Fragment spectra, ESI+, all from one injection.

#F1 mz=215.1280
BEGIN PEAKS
115.0756=100 = C6H11O2+
55.0548=81 = C4H7+
73.0652=54 = C4H9O+
83.0494=40 = C5H7O+
101.0599=18 = C5H9O2+
END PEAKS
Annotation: Best ion formula, uncertain: C11H19O4+. RT 210 s.

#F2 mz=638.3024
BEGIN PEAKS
69.0339=100 = C4H5O+
155.0705=42 = C8H11O3+
87.0442=11 = C4H7O2+
259.1176=8 = C12H19O6+
173.0810=8 = C8H13O4+
241.1074=5 = C12H17O5+
345.1548=4 = C16H25O8+
END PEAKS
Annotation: Likely CC(O)CC(=O)OC(C)CC(=O)OC(C)CC(=O)OC(C)CC(=O)OC(C)CC(=O)OC(C)CC(=O)OC(C)CC(=O)O (C28H44O15, [M+NH4]+). Likely class: Carboxylic acids and derivatives. RT 211 s.
Ranked candidates for C28H44O15 [M+NH4]+: CC(O)CC(=O)OC(C)CC(=O)OC(C)CC(=O)OC(C)CC(=O)OC(C)CC(=O)OC(C)CC(=O)OC(C)CC(=O)O: 78%; none of these: 22%

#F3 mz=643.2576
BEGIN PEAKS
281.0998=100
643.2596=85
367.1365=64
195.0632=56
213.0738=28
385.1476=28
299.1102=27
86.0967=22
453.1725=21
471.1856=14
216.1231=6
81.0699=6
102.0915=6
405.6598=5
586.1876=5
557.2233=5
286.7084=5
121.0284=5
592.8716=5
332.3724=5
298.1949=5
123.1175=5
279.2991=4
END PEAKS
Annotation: Small ions: 86.0967 C5H12N+, 81.0699 C6H9+. RT 211 s.

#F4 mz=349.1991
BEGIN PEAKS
349.1993=100 = C20H29O5+ precursor
115.0756=14 = C6H11O2+
101.0599=13 = C5H9O2+
83.0494=10 = C5H7O+
69.0704=5 = C5H9+
95.0857=4 = C7H11+
55.0548=4 = C4H7+
81.0702=4 = C6H9+
119.0705=3 = C5H11O3+
109.1014=3 = C8H13+
97.0649=3 = C6H9O+
129.0911=2 = C7H13O2+
57.0706=2 = C4H9+
69.0339=1 = C4H5O+
121.1014=1 = C9H13+
83.0857=1 = C6H11+
331.1581=1
67.0547=1 = C5H7+
87.0439=1 = C4H7O2+
133.0860=1
59.0497=1 = C3H7O+
233.1388=1 = C11H21O5+
79.0543=1 = C6H7+
73.0652=1 = C4H9O+
183.1024=1 = C10H15O3+
202.1073=1
215.1284=1 = C11H19O4+
123.1176=1 = C9H15+
END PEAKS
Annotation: Best ion formula, uncertain: C20H29O5+. A better scan would help confirm this. RT 213 s.

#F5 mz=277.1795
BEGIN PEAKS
235.1696=100 = C15H23O2+ (C2H2O lost)
277.1798=96 = C17H25O3+ precursor
57.0704=14 = C4H9+
179.1069=11 = C11H15O2+ (C6H10O lost)
236.1729=8
END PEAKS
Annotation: Tentatively (2,6-ditert-butyl-4-formylphenyl) acetate, CC(=O)Oc1c(C(C)(C)C)cc(C=O)cc1C(C)(C)C or a related isomer (C17H24O3, [M+H]+). RT 214 s.
Ranked candidates for C17H24O3 [M+H]+: (2,6-ditert-butyl-4-formylphenyl) acetate, CC(=O)Oc1c(C(C)(C)C)cc(C=O)cc1C(C)(C)C: 21%; (2,4-ditert-butyl-6-formylphenyl) acetate, CC(=O)Oc1c(C=O)cc(C(C)(C)C)cc1C(C)(C)C: 5%; (3,6-ditert-butyl-2-formylphenyl) acetate, CC(=O)Oc1c(C(C)(C)C)ccc(C(C)(C)C)c1C=O: 3%; CC(=O)OC=C1C=C(C(C)(C)C)C(=O)C(C(C)(C)C)=C1: 3%; none of these: 68%

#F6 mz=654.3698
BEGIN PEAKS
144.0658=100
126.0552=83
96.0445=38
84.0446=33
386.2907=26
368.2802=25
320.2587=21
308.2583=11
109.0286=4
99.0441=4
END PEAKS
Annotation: Small ions: 144.0658 C6H10NO3+, 84.0446 C4H6NO+. RT 215 s.

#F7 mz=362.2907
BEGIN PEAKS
173.1176=100 = C9H17O3+
187.1331=57 = C10H19O3+
109.1014=55 = C8H13+
277.2164=42 = C18H29O2+ (CH11NO3 lost)
155.1069=39 = C9H15O2+
125.0963=38 = C8H13O+
203.1278=33 = C10H19O4+
97.1014=28 = C7H13+
67.0546=25 = C5H7+
81.0700=25 = C6H9+
95.0855=23 = C7H11+
107.0856=20 = C8H11+
83.0856=19 = C6H11+
71.0859=18 = C5H11+
93.0700=17 = C7H9+
149.1328=16 = C11H17+
99.0804=15 = C6H11O+
135.1168=15 = C10H15+
69.0703=13 = C5H9+
153.0914=12 = C9H13O2+
195.1390=12 = C12H19O2+
151.1126=11 = C10H15O+
69.0341=11 = C4H5O+
121.1018=11 = C9H13+
291.2325=11 = C19H31O2+ (H9NO3 lost)
133.1020=10 = C10H13+
119.0862=10 = C9H11+
135.0809=10 = C9H11O+
END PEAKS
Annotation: Ion C19H40NO5+, likely [M+NH4]+ of C19H36O5; structure open. Likely class: Fatty Acyls. RT 216 s.

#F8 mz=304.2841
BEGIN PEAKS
304.2838=100 = C17H38NO3+ precursor
122.0813=58 = C4H12NO3+
74.0604=26 = C3H8NO+
71.0859=25 = C5H11+
57.0704=24 = C4H9+
58.0657=17 = C3H8N+
85.1013=12 = C6H13+
56.0500=12 = C3H6N+
256.2635=9 = C16H34NO+ (CH4O2 lost)
81.0701=8 = C6H9+
95.0856=7 = C7H11+
109.1016=7 = C8H13+
88.0758=7 = C4H10NO+
251.2004=6
123.1168=6 = C9H15+
97.1013=6 = C7H13+
118.0861=5 = C5H12NO2+
69.0704=5 = C5H9+
91.0544=5 = C7H7+
157.0526=5
170.0606=4
86.0601=4 = C4H8NO+
125.0961=3 = C8H13O+
83.0858=3 = C6H11+
189.1122=3
121.1009=3 = C9H13+
55.0546=3 = C4H7+
60.0447=2 = C2H6NO+
END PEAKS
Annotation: Ion C17H38NO3+, likely [M+H]+ of C17H37NO3; structure open. RT 217 s.
Ranked candidates for C17H37NO3 [M+H]+: N,N-bis(2-hydroxyethyl)tridecan-1-amine oxide, CCCCCCCCCCCCC[N+]([O-])(CCO)CCO: 51%; CCCCCCCCCCCC(C)[N+]([O-])(CCO)CCO (in silico): 3%; none of these: 46%

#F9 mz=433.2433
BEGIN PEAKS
83.0494=100 = C5H7O+
115.0756=97 = C6H11O2+
101.0599=83 = C5H9O2+
97.0650=57 = C6H9O+
69.0703=56 = C5H9+
133.0650=34 = C9H9O+
134.0684=22
55.0548=17 = C4H7+
119.0705=11 = C5H11O3+
215.1283=10 = C11H19O4+
69.0339=9 = C4H5O+
87.0443=8 = C4H7O2+
183.1019=8 = C10H15O3+
197.1174=8 = C11H17O3+
201.1124=6 = C10H17O4+
END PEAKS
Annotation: Ion C21H37O9+, likely [M+H]+ of C21H36O9; structure open. RT 219 s.

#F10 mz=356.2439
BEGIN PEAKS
237.1121=100
209.1179=57 = C12H17O3+
311.1848=50 = C17H27O5+ (C2H7N lost)
81.0702=41 = C6H9+
255.1234=40 = C13H19O5+
109.1014=32 = C8H13+
86.0968=32
95.0854=30 = C7H11+
293.1744=23 = C17H25O4+ (C2H9NO lost)
93.0701=20 = C7H9+
132.1024=18
67.0546=16 = C5H7+
119.0857=16 = C9H11+
69.0704=15 = C5H9+
195.1387=14 = C12H19O2+
123.0804=14 = C8H11O+
107.0857=8 = C8H11+
277.2162=8 = C18H29O2+ (CH5NO3 lost)
83.0860=8 = C6H11+
179.1437=8 = C12H19O+
159.1169=8 = C12H15+
123.1167=8 = C9H15+
105.0701=7 = C8H9+
151.1118=7 = C10H15O+
133.1016=7 = C10H13+
145.1010=7 = C11H13+
303.2343=7
57.0706=7 = C4H9+
END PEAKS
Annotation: Best ion formula, uncertain: C19H34NO5+. RT 219 s.

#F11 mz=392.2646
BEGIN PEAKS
149.0236=100 = C8H5O3+
83.0494=39 = C5H7O+
115.0755=30 = C6H11O2+
101.0598=19 = C5H9O2+
71.0859=17 = C5H11+
69.0339=14 = C4H5O+
129.0912=14 = C7H13O2+
133.0859=12 = C6H13O3+
57.0705=12 = C4H9+
150.0272=12
69.0704=11 = C5H9+
97.0651=11 = C6H9O+
167.0344=9 = C8H7O4+
196.0905=9
119.0709=9 = C5H11O3+
121.0287=8 = C7H5O2+
245.1078=7
84.0529=7
166.0714=7 = C5H12NO5+
114.0551=4 = C5H8NO2+
END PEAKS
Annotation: Best ion formula, uncertain: C19H38NO7+. RT 219 s.

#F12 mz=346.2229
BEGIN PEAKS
115.0755=100 = C6H11O2+
83.0494=86 = C5H7O+
101.0599=47 = C5H9O2+
69.0703=36 = C5H9+
55.0548=26 = C4H7+
133.0861=19 = C6H13O3+
97.0650=19 = C6H9O+
183.1017=15 = C10H15O3+
129.0912=12 = C7H13O2+
119.0703=12 = C5H11O3+
73.0651=11 = C4H9O+
95.0857=10 = C7H11+
81.0702=9 = C6H9+
59.0497=8 = C3H7O+
107.0856=6 = C8H11+
67.0547=6 = C5H7+
121.1013=6 = C9H13+
109.1014=5 = C8H13+
119.0858=5 = C9H11+
69.0340=5 = C4H5O+
133.1016=5 = C10H13+
293.2116=5
123.1171=4 = C9H15+
END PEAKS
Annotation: Ion C17H32NO6+, likely [M+NH4]+ of C17H28O6; structure open. RT 220 s.
Ranked candidates for C17H28O6 [M+NH4]+: 6,7,14,15,22,23-hexaoxatrispiro[4.2.58.2.516.25]tricosane, C1CCC2(CC1)OOC1(CCCCC1)OOC1(CCCC1)OO2: 13%; none of these: 87%

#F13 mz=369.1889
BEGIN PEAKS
369.1891=100 = C17H30NaO7+ precursor
251.1255=26 = C12H20NaO4+
237.1100=19 = C11H18NaO4+
255.1194=12 = C11H20NaO5+
241.1043=11 = C10H18NaO5+
95.0859=7 = C7H11+
81.0701=6 = C6H9+
69.0705=6 = C5H9+
121.1017=6 = C9H13+
93.0702=5 = C7H9+
59.0610=5
334.2367=5
109.1012=3 = C8H13+
141.0526=3 = C5H10NaO3+
123.1168=3 = C9H15+
147.1169=2 = C11H15+
333.2037=2
155.0677=2 = C6H12NaO3+
107.0856=2 = C8H11+
133.1013=2 = C10H13+
135.1168=2 = C10H15+
319.2260=2
57.0705=2 = C4H9+
131.0863=2 = C10H11+
67.0545=2 = C5H7+
70.0658=2
97.0653=2 = C6H9O+
145.1012=2 = C11H13+
END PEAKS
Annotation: Ion C17H30NaO7+, likely [M+Na]+ of C17H30O7; structure open. A better scan would help confirm this. RT 223 s.

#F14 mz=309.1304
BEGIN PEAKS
309.1306=100 = C14H22NaO6+ precursor
223.0945=42 = C10H16NaO4+ (C4H6O2 lost)
249.0663=24
209.0788=17 = C9H14NaO4+
249.2324=13
81.0703=12 = C6H9+
291.1951=12
277.0598=11
95.0856=11 = C7H11+
109.1011=10 = C8H13+
113.0598=10 = C6H9O2+
107.0855=8 = C8H11+
83.0857=8 = C6H11+
69.0702=7 = C5H9+
95.0492=7 = C6H7O+
93.0700=7 = C7H9+
121.1013=7 = C9H13+
105.0700=7 = C8H9+
109.0648=6 = C7H9O+
55.0548=6 = C4H7+
133.1013=6 = C10H13+
135.0810=6 = C9H11O+
123.1169=6 = C9H15+
119.0857=6 = C9H11+
273.1842=5
135.1169=5 = C10H15+
67.0546=5 = C5H7+
147.1174=4 = C11H15+
END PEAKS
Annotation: Best ion formula, uncertain: C14H22NaO6+. RT 224 s.

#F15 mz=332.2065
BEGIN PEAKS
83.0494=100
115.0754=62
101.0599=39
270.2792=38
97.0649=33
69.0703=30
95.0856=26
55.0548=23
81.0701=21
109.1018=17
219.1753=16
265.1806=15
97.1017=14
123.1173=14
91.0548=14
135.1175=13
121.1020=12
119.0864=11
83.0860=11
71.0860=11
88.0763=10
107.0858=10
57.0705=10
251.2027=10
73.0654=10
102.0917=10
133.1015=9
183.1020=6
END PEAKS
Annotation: Formula candidates: C16H30NO6+, score 0.82. Under C16H30NO6+: fragment formulas: 219.1753 C15H23O+, 183.1020 C10H15O3+, 135.1175 C10H15+, 133.1015 C10H13+, 123.1173 C9H15+, 121.1020 C9H13+, 119.0864 C9H11+, 115.0754 C6H11O2+, 109.1018 C8H13+, 107.0858 C8H11+, 101.0599 C5H9O2+, 97.1017 C7H13+, 97.0649 C6H9O+, 95.0856 C7H11+, 91.0548 C7H7+, 83.0860 C6H11+, 83.0494 C5H7O+, 81.0701 C6H9+, 73.0654 C4H9O+, 71.0860 C5H11+, 69.0703 C5H9+, 57.0705 C4H9+, 55.0548 C4H7+. RT 225 s.

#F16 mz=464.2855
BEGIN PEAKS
115.0756=100 = C6H11O2+
83.0494=97 = C5H7O+
101.0599=50 = C5H9O2+
97.0649=37 = C6H9O+
69.0703=29 = C5H9+
69.0339=24 = C4H5O+
215.1284=20 = C11H19O4+
183.1019=13 = C10H15O3+
169.0863=10 = C9H13O3+
55.0548=10 = C4H7+
197.1176=10 = C11H17O3+
233.1388=9 = C11H21O5+
119.0705=8 = C5H11O3+
201.1128=7 = C10H17O4+
187.0971=6 = C9H15O4+
133.0860=6 = C6H13O3+
84.0527=5
211.1329=5 = C12H19O3+
87.0443=4 = C4H7O2+
END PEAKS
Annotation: Tentatively CCCCC(O)CC(=O)OC(CCC)CC(=O)OC(CC)CC(=O)OC(C)CC(=O)O or a related isomer (C22H38O9, [M+NH4]+). RT 225 s.

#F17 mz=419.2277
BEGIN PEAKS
83.0494=100 = C5H7O+
101.0599=51 = C5H9O2+
115.0755=50 = C6H11O2+
69.0339=37 = C4H5O+
55.0548=15 = C4H7+
87.0442=12 = C4H7O2+
169.0861=10 = C9H13O3+
133.0861=6 = C6H13O3+
187.0966=5 = C9H15O4+
73.0651=5 = C4H9O+
119.0704=5 = C5H11O3+
183.1019=4 = C10H15O3+
59.0496=4 = C3H7O+
END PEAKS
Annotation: Ion C20H35O9+, likely [M+H]+ of C20H34O9; structure open. RT 227 s.

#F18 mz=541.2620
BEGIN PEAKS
541.2626=100 = C25H42NaO11+ precursor
323.1467=29 = C15H24NaO6+
223.0944=27 = C10H16NaO4+
337.1622=23 = C16H26NaO6+
327.1415=20 = C14H24NaO7+
341.1577=19 = C15H26NaO7+
241.1051=18 = C10H18NaO5+
227.0894=18 = C9H16NaO5+
237.1098=16 = C11H18NaO4+
441.2098=14 = C20H34NaO9+
423.1996=11
209.0791=10 = C9H14NaO4+
309.1304=8 = C14H22NaO6+
437.2164=6
255.1202=5 = C11H20NaO5+
355.1723=4 = C16H28NaO7+
123.0417=4 = C5H8NaO2+
141.0522=3 = C5H10NaO3+
127.0365=2 = C4H8NaO3+
455.2267=2
324.1509=2
442.2146=2
427.1942=2 = C19H32NaO9+
342.1619=2
409.1832=2 = C19H30NaO8+
338.1656=2
119.0860=1 = C9H11+
328.1467=1
END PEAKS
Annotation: Ion C25H42NaO11+, likely [M+Na]+ of C25H42O11; structure open. RT 230 s.

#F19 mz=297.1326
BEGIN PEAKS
133.0651=100 = C9H9O+
279.2322=15
81.0702=15 = C6H9+
95.0856=15 = C7H11+
279.1961=12
109.1014=9 = C8H13+
67.0546=9 = C5H7+
107.0857=8 = C8H11+
121.1013=8 = C9H13+
135.1169=8 = C10H15+
71.0859=7 = C5H11+
134.0683=7
233.1907=7
69.0703=7 = C5H9+
57.0705=6 = C4H9+
93.0702=6 = C7H9+
113.0963=6 = C7H13O+
123.1169=6 = C9H15+
99.0806=5 = C6H11O+
85.1014=5 = C6H13+
165.1276=5 = C11H17O+
83.0858=5 = C6H11+
END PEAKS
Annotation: Ion C15H21O6+, likely [M+H]+ of C15H20O6; structure open. RT 230 s.

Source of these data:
Source given for the study: environmental samples
MS platform: Q Exactive
Preparation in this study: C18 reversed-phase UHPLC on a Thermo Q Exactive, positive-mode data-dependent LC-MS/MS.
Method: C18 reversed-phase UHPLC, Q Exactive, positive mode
Project: EMP 500 Metabolomics
